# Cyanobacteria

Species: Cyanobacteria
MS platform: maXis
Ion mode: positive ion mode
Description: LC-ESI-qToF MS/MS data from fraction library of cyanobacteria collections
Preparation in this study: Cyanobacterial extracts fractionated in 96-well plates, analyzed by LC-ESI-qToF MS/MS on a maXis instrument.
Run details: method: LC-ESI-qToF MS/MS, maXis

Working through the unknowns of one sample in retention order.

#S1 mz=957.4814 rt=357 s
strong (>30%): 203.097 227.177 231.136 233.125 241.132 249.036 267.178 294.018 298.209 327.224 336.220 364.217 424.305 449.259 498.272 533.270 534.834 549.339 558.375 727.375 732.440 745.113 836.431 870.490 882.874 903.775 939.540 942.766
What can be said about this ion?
Ion formula probably C50H76Cl2N2NaO10+. Another ion of the same compound would help confirm this.
Fragment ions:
  m/z 364.217 C19H36Cl2NO+
  m/z 267.178 C12H27O6+
  m/z 233.125 C11H18N2NaO2+
  m/z 203.097 C9H16ClN2O+

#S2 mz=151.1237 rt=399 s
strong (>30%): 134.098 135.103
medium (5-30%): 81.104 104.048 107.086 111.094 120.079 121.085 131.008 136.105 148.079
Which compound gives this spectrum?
Ion formula probably C9H15N2+. A better scan would help confirm this.
Fragment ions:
  m/z 134.098 C9H12N+ loss of NH3
  m/z 120.079 C8H10N+ loss of CH5N
  m/z 107.086 C8H11+ loss of CH4N2

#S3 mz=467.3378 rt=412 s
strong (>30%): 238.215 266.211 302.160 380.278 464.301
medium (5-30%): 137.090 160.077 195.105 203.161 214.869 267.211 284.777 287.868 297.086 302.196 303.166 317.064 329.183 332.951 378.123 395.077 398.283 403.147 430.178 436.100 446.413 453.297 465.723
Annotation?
Ion formula probably C27H47O6+. Another ion of the same compound would help confirm this.

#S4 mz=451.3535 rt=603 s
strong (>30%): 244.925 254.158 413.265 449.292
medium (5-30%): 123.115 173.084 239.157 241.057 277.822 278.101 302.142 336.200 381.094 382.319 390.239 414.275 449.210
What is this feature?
Ion formula probably C29H48NaO2+. Another ion of the same compound would help confirm this.
